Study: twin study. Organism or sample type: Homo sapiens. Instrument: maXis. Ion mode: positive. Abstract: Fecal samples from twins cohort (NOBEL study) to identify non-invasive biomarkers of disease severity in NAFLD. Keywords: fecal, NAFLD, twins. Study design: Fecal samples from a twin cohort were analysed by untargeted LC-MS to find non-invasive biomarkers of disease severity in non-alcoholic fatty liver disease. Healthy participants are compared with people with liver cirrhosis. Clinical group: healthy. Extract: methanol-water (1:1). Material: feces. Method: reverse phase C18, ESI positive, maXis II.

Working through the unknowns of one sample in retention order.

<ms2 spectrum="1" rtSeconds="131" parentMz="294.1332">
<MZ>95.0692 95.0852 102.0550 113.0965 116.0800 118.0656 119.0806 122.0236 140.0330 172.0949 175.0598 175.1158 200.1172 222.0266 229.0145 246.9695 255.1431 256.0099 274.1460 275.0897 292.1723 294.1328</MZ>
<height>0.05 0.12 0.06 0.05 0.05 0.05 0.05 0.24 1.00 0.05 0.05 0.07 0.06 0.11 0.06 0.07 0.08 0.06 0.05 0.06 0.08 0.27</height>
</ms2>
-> Likely formula C15H19NO5 ([M+H]+, ion C15H20NO5+).
Peaks:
294.1328 C15H20NO5+ (precursor)
175.0598 C7H11O5+
140.0330 C6H6NO3+
122.0236 C6H4NO2+
118.0656 C8H8N+
113.0965 C7H13O+
102.0550 C4H8NO2+
95.0852 C7H11+

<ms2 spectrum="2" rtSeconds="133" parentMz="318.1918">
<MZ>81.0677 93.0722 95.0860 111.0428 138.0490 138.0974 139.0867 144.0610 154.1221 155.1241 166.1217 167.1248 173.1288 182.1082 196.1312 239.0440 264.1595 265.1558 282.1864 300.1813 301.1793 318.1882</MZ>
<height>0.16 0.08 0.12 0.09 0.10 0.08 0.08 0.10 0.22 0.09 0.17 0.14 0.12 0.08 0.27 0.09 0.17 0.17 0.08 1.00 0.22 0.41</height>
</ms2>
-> Best ion formula, uncertain: C15H28NO6+. The call may need more than this one scan.
Peaks:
318.1882 C15H28NO6+ (precursor)
300.1813 C15H26NO5+
264.1595 C15H22NO3+
166.1217 C10H16NO+
154.1221 C9H16NO+
95.0860 C7H11+

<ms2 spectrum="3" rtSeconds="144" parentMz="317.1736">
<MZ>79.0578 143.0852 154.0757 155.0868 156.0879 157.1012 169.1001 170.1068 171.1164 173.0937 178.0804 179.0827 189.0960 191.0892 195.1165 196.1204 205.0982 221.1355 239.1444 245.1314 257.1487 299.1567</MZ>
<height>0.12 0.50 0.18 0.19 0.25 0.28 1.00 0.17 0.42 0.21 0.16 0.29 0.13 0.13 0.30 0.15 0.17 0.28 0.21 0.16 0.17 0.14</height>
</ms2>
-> Best ion formula, uncertain: C19H25O4+.

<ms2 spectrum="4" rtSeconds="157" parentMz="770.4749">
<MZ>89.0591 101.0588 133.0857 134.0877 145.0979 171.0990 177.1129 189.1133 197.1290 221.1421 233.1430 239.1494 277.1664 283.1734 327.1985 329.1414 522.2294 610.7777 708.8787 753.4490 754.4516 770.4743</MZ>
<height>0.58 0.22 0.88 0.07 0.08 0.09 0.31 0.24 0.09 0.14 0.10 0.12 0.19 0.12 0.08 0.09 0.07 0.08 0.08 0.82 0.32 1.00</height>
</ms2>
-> Best ion formula, uncertain: C33H72NO18+.
Peaks:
770.4743 C33H72NO18+ (precursor)
753.4490 C33H69O18+
329.1414 C22H19NO2+•
283.1734 C12H27O7+
277.1664 C16H23NO3+•
239.1494 C10H23O6+
189.1133 C12H15NO+•
133.0857 C6H13O3+
101.0588 C5H9O2+
89.0591 C4H9O2+

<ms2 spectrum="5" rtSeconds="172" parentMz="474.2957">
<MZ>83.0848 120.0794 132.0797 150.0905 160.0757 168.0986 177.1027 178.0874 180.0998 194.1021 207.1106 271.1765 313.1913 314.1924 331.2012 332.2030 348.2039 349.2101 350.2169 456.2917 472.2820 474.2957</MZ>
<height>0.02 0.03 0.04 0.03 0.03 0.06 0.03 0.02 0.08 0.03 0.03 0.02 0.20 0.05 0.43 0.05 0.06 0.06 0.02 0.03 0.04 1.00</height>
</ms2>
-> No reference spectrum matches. Ranked ion formulas (unconfirmed): C22H46NNaO6P+ (score 0.16, explains 88%). Small ions: 132.0797 C9H10N+.

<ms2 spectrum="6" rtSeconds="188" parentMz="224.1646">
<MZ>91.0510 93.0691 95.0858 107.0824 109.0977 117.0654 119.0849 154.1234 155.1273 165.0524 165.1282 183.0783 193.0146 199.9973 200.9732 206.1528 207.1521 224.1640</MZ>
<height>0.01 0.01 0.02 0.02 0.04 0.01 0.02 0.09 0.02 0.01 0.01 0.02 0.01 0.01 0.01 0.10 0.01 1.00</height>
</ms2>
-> Best ion formula, uncertain: C13H22NO2+. This scan alone may not settle the call.

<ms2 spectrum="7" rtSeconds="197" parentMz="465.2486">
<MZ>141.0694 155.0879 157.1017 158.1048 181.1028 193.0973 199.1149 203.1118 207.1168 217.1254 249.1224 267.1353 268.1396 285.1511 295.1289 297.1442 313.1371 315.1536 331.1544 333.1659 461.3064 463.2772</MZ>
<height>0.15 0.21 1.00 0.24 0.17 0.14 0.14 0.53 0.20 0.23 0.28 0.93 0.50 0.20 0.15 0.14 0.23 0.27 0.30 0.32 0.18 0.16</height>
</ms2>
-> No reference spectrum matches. No confident formula. Small ions: 157.1017 C12H13+, 141.0694 C11H9+.

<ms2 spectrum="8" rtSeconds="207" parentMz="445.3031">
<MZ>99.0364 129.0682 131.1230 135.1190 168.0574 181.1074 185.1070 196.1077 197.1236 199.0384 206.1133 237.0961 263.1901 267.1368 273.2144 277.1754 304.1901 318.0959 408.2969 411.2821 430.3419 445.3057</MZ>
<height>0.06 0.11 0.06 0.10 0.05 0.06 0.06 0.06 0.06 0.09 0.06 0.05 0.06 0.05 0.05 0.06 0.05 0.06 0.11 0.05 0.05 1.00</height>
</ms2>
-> Best ion formula, uncertain: C24H42N2NaO4+. This ion alone may not settle the call.

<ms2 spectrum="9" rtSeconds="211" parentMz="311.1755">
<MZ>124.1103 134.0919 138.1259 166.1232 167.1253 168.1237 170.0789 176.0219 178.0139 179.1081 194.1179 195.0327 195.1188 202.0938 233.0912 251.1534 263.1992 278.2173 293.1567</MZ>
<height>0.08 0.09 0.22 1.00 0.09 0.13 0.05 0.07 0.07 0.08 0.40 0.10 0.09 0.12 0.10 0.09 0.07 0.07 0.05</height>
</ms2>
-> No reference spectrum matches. Ranked ion formulas (unconfirmed): C19H23N2O2+ (score 0.38, explains 29%). Small ions: 168.1237 C7H14N5+, 166.1232 C10H16NO+.

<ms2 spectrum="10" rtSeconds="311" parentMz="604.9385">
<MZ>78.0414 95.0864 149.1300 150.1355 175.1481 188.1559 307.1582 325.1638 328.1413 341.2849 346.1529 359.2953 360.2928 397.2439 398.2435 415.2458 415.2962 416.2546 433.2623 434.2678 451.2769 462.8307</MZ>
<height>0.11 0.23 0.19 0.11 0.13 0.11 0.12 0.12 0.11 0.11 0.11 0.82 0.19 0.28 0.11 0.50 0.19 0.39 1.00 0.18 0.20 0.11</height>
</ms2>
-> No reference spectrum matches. No confident formula.
